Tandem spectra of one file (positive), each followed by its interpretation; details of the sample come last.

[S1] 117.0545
mass = 57.935 int = 24
mass = 59.049 int = 6 id = C3H7O+ (loss of C2H2O2)
mass = 69.034 int = 100 id = C4H5O+ (loss of CH4O2)
mass = 71.049 int = 20 id = C4H7O+ (loss of CH2O2)
mass = 71.069 int = 10
mass = 72.044 int = 11
mass = 75.935 int = 5
mass = 98.984 int = 4
mass = 99.044 int = 13 id = C5H7O2+ (loss of H2O)
mass = 111.957 int = 5
mass = 117.055 int = 11 id = C5H9O3+ precursor
Result: Ion C5H9O3+, likely [M+H]+ of C5H8O3; structure open. This scan alone may not settle the call. Elutes at 7.9 min.
Chance of each structure for C5H8O3 [M+H]+: oxolane-3-carboxylic acid, O=C(O)C1CCOC1, p=5% | 3-methyloxetane-3-carboxylic acid, CC1(C(=O)O)COC1, p=5% | not listed, p=90%

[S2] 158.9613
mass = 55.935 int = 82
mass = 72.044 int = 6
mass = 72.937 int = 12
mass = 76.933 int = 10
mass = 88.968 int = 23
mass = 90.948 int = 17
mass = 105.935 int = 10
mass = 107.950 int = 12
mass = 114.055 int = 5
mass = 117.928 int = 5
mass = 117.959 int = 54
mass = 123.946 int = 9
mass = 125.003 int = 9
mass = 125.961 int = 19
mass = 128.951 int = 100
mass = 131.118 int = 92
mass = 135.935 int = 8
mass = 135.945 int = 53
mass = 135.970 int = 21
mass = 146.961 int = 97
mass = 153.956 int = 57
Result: Likely inorganic or metal-containing ion. Elutes at 7.9 min.

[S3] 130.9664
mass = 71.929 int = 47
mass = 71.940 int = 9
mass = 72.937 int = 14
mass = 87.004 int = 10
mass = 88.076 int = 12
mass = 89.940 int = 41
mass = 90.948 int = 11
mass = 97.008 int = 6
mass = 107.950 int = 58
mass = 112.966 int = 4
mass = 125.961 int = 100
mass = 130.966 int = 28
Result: Likely inorganic or metal-containing ion. Elutes at 8.0 min.

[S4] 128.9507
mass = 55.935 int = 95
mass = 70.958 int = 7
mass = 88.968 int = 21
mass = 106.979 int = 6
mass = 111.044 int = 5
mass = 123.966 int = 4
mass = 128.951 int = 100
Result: Likely inorganic or metal-containing ion. Elutes at 8.0 min.

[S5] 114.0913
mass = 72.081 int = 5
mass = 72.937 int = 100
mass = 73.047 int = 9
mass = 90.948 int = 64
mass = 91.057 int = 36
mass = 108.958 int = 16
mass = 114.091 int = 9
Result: Composition C6H12NO+; not identified further. Another ion of the same compound would help confirm this. Much of the strong signal is not assigned to this ion. Elutes at 8.0 min.

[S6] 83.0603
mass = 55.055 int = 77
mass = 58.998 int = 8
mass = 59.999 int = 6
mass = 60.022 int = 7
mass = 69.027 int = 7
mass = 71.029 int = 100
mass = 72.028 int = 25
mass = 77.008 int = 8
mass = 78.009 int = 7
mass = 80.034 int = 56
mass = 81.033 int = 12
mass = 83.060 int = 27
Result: Ion C4H7N2+, likely [M+H]+ of C4H6N2; structure open. Much of the strong signal is not assigned to this ion. Elutes at 8.0 min.

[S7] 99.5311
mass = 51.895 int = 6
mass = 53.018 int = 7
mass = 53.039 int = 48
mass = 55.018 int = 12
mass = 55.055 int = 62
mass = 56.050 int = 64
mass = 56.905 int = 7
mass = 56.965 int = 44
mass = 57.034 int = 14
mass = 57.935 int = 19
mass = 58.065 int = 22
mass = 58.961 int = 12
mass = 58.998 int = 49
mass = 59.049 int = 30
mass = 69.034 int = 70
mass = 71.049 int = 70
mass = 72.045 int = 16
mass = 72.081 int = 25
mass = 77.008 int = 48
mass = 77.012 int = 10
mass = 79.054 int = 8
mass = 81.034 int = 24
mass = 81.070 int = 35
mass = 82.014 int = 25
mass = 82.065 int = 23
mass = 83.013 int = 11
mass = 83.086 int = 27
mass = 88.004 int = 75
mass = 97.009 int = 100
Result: Unknown. Elutes at 8.0 min.

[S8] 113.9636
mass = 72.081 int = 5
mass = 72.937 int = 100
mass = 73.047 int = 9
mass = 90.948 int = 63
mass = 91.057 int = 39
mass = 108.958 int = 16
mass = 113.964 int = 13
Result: Probably not a sample metabolite as such: iron adduct ion, FeC2H4NO+. Elutes at 8.0 min.

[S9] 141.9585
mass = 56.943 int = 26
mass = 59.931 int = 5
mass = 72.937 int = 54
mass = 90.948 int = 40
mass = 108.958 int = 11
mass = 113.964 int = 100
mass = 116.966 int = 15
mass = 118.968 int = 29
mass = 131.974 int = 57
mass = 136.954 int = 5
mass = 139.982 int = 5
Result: Likely inorganic or metal-containing ion. Elutes at 8.0 min.

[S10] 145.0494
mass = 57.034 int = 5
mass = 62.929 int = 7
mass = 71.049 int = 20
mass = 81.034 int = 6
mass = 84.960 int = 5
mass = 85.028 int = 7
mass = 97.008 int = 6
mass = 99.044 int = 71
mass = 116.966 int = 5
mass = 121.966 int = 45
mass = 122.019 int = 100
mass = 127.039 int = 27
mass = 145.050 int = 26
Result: Composition C6H9O4+; not identified further. Much of the strong signal is not assigned to this ion. Elutes at 8.0 min.

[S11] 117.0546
mass = 57.935 int = 21
mass = 69.034 int = 100 id = C4H5O+ (loss of CH4O2)
mass = 71.049 int = 20 id = C4H7O+ (loss of CH2O2)
mass = 72.044 int = 10
mass = 75.935 int = 6
mass = 99.044 int = 10 id = C5H7O2+ (loss of H2O)
mass = 117.055 int = 11 id = C5H9O3+ precursor
Result: Ion C5H9O3+, likely [M+H]+ of C5H8O3; structure open. Elutes at 8.0 min.
Chance of each structure: 3,7-dioxabicyclo[4.1.0]heptan-5-ol, OC1COCC2OC12 as [M+H]+, p=5% | 2,5-Anhydro-xylitol, OCC1OCC(O)C1O as [M+H-H2O]+, p=4% | 2-(hydroxymethyl)-2,3-dihydrofuran-3-ol, OCC1OC=CC1O as [M+H]+, p=4% | 2,6-dioxabicyclo[3.2.0]heptan-4-ol, OC1COC2COC12 as [M+H]+, p=3% | not listed, p=84%

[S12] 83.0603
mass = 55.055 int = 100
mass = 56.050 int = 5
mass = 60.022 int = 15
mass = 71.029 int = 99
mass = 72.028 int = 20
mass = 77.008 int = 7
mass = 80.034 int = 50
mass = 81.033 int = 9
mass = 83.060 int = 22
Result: Ion C4H7N2+, likely [M+H]+ of C4H6N2; structure open. Elutes at 8.1 min.

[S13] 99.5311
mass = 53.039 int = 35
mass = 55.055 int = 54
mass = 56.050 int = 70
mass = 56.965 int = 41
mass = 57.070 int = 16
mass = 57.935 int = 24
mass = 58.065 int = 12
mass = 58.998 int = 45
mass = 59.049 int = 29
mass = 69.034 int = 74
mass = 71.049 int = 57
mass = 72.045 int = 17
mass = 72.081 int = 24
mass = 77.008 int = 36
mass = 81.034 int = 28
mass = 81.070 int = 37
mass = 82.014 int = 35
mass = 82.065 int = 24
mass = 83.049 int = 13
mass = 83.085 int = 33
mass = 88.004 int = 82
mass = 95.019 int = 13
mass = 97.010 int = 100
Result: No annotation. Elutes at 8.1 min.

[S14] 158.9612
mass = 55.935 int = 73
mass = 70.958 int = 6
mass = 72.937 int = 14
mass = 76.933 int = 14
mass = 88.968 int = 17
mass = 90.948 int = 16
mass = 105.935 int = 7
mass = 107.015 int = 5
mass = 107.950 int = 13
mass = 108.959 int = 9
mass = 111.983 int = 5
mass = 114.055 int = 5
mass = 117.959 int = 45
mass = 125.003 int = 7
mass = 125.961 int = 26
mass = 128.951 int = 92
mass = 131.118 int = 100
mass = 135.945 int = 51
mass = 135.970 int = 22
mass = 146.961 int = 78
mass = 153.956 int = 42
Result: Likely inorganic or metal-containing ion. Elutes at 8.1 min.

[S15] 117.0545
mass = 56.965 int = 7
mass = 57.034 int = 5 id = C3H5O+ (loss of C2H4O2)
mass = 57.935 int = 22
mass = 69.034 int = 100 id = C4H5O+ (loss of CH4O2)
mass = 71.049 int = 19 id = C4H7O+ (loss of CH2O2)
mass = 71.069 int = 11
mass = 72.044 int = 11
mass = 75.936 int = 5
mass = 93.946 int = 5
mass = 99.044 int = 12 id = C5H7O2+ (loss of H2O)
mass = 100.112 int = 5
mass = 117.054 int = 12 id = C5H9O3+ precursor
Result: Ion C5H9O3+, likely [M+H]+ of C5H8O3; structure open. Elutes at 8.1 min.

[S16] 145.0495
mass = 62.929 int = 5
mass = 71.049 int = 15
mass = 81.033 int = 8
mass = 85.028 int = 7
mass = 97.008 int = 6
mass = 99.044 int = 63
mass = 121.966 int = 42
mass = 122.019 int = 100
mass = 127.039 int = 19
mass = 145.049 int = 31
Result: Composition C6H9O4+; not identified further. Much of the strong signal is not assigned to this ion. Elutes at 8.2 min.

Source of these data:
Source: Homo sapiens
Method: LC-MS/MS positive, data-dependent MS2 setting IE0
Material: breast milk
Title: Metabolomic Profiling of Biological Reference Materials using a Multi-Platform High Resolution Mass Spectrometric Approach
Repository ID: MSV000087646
